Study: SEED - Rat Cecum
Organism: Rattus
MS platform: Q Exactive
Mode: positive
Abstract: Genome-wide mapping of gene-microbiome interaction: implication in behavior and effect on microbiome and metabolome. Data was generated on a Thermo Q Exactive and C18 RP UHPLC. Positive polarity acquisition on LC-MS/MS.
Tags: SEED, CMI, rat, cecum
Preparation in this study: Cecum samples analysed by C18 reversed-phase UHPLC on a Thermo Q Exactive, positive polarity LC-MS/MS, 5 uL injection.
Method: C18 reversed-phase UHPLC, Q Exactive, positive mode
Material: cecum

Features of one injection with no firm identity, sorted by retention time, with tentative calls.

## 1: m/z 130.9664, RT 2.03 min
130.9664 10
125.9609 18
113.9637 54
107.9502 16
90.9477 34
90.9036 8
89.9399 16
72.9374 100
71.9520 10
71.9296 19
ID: Likely inorganic or metal-containing ion. (p = 0.80)

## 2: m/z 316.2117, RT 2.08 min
316.2108 38 C16H30NO5+ precursor
183.9579 4
159.9223 3
128.1069 5 C7H14NO+
123.1167 29 C9H15+
102.0913 100 C5H12NO+
86.0964 7 C5H12N+
84.0804 4
81.0700 3
61.9925 3
ID: Likely formula C16H29NO5 ([M+H]+, ion C16H30NO5+). Likely class: Fatty Acyls. (p = 0.89).
Chance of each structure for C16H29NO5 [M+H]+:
- COC(=O)CCC(=O)OCCN1C(C)(C)CC(O)CC1(C)C, p=0.11
- CC1(C)CC(OC(=O)CCCC(=O)O)CC(C)(C)N1CCO (in silico), p=0.03
- COC(=O)CCC(=O)OC1CC(C)(C)N(CCO)C(C)(C)C1 (in silico), p=0.03
- none of these, p=0.83

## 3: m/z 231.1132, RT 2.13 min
231.1134 100 C13H15N2O2+ precursor
214.0861 89 C13H12NO2+ (loss of NH3)
192.9115 12
131.8407 6
120.0809 12 C8H10N+
86.0966 6
86.0602 50 C4H8NO+
84.9598 9
72.0810 11 C4H10N+
70.0654 6 C4H8N+
ID: Composition C13H15N2O2+; not identified further. A better scan would help confirm this. (p = 0.90)
